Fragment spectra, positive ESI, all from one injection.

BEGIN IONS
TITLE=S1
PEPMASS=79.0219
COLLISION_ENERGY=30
56.966 3
61.012 31 C2H5S+ (loss of H2O)
62.019 7
62.991 3
63.999 92
79.022 100 precursor
END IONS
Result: Best ion formula, uncertain: C2H7OS+. (p = 0.90). Retention time: 5.0 min.
Candidates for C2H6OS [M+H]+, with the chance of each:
  Dimethyl sulfoxide, C[S+](C)[O-]: 41%
  2-Mercaptoethanol, OCCS: 4%
  none of these: 55%

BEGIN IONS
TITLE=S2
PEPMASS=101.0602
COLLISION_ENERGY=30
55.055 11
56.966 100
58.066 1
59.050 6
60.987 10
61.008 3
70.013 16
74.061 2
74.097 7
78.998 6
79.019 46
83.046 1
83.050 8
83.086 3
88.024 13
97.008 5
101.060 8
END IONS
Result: Likely formula C5H8O2 ([M+H]+, ion C5H9O2+). Some main peaks are unassigned, so the spectrum may be mixed. Retention time: 5.1 min.

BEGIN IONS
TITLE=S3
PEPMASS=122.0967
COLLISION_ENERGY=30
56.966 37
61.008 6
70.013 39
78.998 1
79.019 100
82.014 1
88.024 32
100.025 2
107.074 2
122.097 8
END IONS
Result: Best ion formula, uncertain: C8H12N+. The call may need more than this one scan. Some main peaks are unassigned, so the spectrum may be mixed. Retention time: 5.1 min.

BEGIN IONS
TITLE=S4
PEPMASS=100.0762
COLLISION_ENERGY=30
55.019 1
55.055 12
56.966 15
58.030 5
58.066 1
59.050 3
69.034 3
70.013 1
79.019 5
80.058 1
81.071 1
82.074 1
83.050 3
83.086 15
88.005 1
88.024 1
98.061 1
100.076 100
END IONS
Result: Best ion formula, uncertain: C5H10NO+. The spectrum may be mixed. Retention time: 5.1 min.

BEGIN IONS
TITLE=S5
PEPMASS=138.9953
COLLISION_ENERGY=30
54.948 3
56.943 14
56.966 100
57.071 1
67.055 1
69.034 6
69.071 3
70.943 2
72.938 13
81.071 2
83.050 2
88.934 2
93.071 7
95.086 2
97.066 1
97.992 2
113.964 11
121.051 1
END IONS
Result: Reads as inorganic or metal-containing ion. (p = 0.80) The spectrum may be mixed. Retention time: 5.1 min.

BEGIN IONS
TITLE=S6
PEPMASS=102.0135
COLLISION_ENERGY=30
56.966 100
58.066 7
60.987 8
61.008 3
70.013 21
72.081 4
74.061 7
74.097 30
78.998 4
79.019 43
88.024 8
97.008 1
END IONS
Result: No confident formula. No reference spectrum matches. The spectrum may be mixed. Retention time: 5.1 min.

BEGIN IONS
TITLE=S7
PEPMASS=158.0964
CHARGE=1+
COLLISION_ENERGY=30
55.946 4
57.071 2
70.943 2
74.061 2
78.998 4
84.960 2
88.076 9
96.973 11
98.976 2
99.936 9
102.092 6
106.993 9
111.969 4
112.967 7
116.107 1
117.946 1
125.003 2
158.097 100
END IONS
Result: Composition C11H12N+; not identified further. Possibly formed in the source. The spectrum may be mixed. Retention time: 5.1 min.

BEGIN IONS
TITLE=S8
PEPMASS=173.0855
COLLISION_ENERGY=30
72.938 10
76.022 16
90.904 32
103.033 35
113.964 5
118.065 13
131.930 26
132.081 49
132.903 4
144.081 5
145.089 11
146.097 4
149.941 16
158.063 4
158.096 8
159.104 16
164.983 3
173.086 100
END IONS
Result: Best ion formula, uncertain: C6H13N4S+. Retention time: 5.2 min.

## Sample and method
Sample origin: Homo sapiens
MS platform: Thermo Q Exactive Orbitrap
Sample metadata: material: cultured cells; treatment: normoxia (control); time: 24 h; method: positive mode, reversed phase; strain: 5637 bladder cancer cell line; chromatography: Reversed phase; Acquity UPLC HSS T3 (150 x 2.1mm,1.8um)
Project: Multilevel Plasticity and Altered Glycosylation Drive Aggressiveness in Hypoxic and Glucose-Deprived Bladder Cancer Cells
